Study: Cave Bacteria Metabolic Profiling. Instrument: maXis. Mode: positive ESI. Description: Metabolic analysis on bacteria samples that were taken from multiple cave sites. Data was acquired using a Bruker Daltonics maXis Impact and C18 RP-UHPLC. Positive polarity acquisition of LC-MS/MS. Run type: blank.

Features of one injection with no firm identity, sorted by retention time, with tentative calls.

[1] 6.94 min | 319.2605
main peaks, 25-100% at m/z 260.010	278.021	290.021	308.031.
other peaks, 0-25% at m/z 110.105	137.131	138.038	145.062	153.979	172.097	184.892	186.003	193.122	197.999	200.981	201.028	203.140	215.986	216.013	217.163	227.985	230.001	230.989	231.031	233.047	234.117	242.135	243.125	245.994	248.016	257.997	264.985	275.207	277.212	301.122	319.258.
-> Mass differences fit C3H6 to 277.212.

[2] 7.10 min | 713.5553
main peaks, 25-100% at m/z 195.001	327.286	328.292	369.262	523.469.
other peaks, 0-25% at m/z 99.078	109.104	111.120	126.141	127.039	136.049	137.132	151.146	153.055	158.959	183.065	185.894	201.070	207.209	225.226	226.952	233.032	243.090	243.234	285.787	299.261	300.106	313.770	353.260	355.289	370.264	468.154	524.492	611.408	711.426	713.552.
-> Ion formula probably C41H77O9+. This ion alone may not settle the call.

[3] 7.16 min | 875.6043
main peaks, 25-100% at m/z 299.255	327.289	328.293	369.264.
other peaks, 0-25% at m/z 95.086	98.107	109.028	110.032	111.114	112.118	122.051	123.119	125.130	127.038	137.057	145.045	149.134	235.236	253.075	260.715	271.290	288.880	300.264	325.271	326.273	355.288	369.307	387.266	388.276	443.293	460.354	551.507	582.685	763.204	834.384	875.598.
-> Mass differences fit C12H20O10 to 551.507. Low-mass fragments fit 149.134 C11H17+, 123.119 C9H15+, 95.086 C7H11+.

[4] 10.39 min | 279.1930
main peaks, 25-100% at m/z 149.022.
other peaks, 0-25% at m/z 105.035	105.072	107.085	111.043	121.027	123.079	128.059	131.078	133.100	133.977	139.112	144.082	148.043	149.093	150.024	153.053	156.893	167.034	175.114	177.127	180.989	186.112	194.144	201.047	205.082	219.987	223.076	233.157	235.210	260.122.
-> Tentative formulas, best first: C17H27O3+ (score 0.20, explains 45%).

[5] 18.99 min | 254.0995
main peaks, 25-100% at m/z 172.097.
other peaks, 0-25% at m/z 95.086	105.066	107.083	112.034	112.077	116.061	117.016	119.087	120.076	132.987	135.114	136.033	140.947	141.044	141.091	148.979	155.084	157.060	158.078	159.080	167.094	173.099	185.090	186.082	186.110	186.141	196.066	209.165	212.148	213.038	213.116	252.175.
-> Low-mass fragments fit 112.077 C6H10NO+, 95.086 C7H11+.
